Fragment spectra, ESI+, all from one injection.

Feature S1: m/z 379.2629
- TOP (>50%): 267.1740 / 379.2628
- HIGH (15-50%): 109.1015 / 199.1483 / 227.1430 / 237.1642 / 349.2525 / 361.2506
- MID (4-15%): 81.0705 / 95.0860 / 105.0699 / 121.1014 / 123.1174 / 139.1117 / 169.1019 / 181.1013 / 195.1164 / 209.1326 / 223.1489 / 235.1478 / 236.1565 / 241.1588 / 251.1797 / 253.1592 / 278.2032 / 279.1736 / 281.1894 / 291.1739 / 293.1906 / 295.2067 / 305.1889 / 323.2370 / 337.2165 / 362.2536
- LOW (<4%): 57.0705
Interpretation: Losses from the precursor: CH2O to 349.2525, C3H6 to 337.2165. Fragments with one fitting formula: 169.1019 C13H13+, 123.1174 C9H15+, 121.1014 C9H13+, 109.1015 C8H13+, 105.0699 C8H9+, 95.0860 C7H11+, 81.0705 C6H9+, 57.0705 C4H9+. Observed at 4.6 min.

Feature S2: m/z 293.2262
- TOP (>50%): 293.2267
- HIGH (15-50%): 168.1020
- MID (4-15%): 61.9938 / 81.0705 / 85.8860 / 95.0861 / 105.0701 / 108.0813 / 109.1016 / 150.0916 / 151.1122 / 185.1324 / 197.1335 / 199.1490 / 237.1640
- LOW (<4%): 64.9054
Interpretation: Best ion formula, uncertain: C22H29+. This ion alone may not settle the call. Observed at 4.6 min.

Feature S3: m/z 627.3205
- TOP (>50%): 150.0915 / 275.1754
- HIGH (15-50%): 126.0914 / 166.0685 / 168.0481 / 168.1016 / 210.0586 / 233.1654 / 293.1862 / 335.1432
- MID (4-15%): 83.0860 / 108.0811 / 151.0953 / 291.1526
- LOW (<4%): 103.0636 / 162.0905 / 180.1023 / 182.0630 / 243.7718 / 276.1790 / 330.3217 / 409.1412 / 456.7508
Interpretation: Ion C33H47N4O6S+, likely [M+H]+ of C33H46N4O6S; structure open. Confidence 0.81. Observed at 4.6 min.
Peaks:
83.0860 = C6H11+
108.0811 = C7H10N+
126.0914 = C7H12NO+
150.0915 = C9H12NO+
166.0685 = C9H12NS+
168.0481 = C8H10NOS+
168.1016 = C9H14NO2+
210.0586 = C10H12NO2S+
233.1654 = C14H21N2O+
275.1754 = C16H23N2O2+
291.1526 = C16H23N2OS+
293.1862 = C16H25N2O3+

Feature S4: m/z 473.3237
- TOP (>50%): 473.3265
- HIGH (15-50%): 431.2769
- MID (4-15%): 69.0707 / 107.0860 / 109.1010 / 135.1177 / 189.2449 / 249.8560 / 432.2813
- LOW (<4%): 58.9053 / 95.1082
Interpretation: Ion C27H46NaO5+, likely [M+Na]+ of C27H46O5; structure open. A better scan would help confirm this. Confidence 0.91. Observed at 4.6 min.
Peaks:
69.0707 = C5H9+
107.0860 = C8H11+
109.1010 = C8H13+
135.1177 = C10H15+
431.2769 = C24H40NaO5+ (C3H6 lost)
473.3265 = precursor

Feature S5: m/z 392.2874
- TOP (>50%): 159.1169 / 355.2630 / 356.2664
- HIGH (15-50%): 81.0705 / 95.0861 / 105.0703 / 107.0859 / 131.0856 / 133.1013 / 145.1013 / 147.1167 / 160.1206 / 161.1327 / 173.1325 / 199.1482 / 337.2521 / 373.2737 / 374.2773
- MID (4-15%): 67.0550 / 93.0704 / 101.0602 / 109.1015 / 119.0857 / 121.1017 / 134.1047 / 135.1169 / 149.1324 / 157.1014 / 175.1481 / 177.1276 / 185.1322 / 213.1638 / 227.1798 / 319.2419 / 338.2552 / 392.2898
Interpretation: Ion formula C24H39O4+; adduct and structure open. Class: Steroids and steroid derivatives. The selected precursor is its M+1 isotope peak. Confidence 0.97. Observed at 4.6 min.

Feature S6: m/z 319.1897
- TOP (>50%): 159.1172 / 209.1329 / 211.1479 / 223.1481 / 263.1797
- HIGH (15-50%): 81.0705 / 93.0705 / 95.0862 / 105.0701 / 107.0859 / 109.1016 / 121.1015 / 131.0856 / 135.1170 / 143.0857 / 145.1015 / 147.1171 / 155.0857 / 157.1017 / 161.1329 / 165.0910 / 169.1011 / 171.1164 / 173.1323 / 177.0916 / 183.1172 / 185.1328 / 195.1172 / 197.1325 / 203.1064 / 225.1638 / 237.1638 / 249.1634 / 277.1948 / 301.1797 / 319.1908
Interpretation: Best ion formula, uncertain: C19H27O4+. Confidence 0.78. Observed at 4.7 min.
Peaks:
81.0705 = C6H9+
93.0705 = C7H9+
95.0862 = C7H11+
105.0701 = C8H9+
107.0859 = C8H11+
109.1016 = C8H13+
121.1015 = C9H13+
131.0856 = C10H11+
135.1170 = C10H15+
143.0857 = C11H11+
145.1015 = C11H13+
147.1171 = C11H15+
155.0857 = C12H11+
157.1017 = C12H13+
159.1172 = C12H15+
161.1329 = C12H17+
165.0910 = C10H13O2+
169.1011 = C13H13+
171.1164 = C13H15+
173.1323 = C13H17+
177.0916 = C11H13O2+
183.1172 = C14H15+
185.1328 = C14H17+
197.1325 = C15H17+
203.1064 = C13H15O2+
209.1329 = C16H17+
211.1479 = C16H19+
223.1481 = C17H19+ (C2H8O4 lost)
225.1638 = C17H21+ (C2H6O4 lost)
237.1638 = C18H21+ (CH6O4 lost)
301.1797 = C19H25O3+ (H2O lost)
319.1908 = precursor

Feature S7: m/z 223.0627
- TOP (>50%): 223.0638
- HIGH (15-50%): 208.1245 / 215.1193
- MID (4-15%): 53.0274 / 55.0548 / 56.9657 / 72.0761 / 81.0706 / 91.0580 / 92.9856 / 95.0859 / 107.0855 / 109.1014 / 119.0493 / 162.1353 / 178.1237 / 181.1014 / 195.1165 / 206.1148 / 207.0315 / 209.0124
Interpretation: Fragments with one fitting formula: 107.0855 C8H11+, 95.0859 C7H11+, 81.0706 C6H9+, 55.0548 C4H7+. Observed at 4.7 min.

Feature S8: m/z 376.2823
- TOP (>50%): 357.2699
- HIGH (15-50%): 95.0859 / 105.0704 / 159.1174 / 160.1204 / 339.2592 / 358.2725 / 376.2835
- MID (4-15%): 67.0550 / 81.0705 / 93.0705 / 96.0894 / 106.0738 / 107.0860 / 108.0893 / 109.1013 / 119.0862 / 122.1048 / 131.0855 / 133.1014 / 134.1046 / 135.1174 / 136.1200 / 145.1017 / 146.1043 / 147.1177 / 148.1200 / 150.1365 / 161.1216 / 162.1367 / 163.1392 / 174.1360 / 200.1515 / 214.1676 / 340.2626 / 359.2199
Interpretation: Best ion formula, uncertain: C23H38NO3+. Much of the strong signal is not assigned to this ion. Observed at 4.7 min.

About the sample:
Organism: Rattus norvegicus
Acquired on: Q Exactive
Study design: Male Sprague Dawley rats were fed a control diet or a prebiotic diet (galactooligosaccharides and polydextrose) and fecal and plasma metabolomes were profiled by untargeted LC-MS/MS. Some animals were also subjected to sleep deprivation or social defeat stress. Samples were taken over several time points, alongside environmental samples, blanks and standards.
Treatment: control diet
Method: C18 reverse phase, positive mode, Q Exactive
Time: time point 4
Latitude and longitude as deposited: 42.06 N, 87.67 W
Material: feces
Extract: methanol-water methanol-water (1:1)
Sleep: ad libitum
Strain: Sprague Dawley
Title: ONR Primary - Stool and Plasma
Accession: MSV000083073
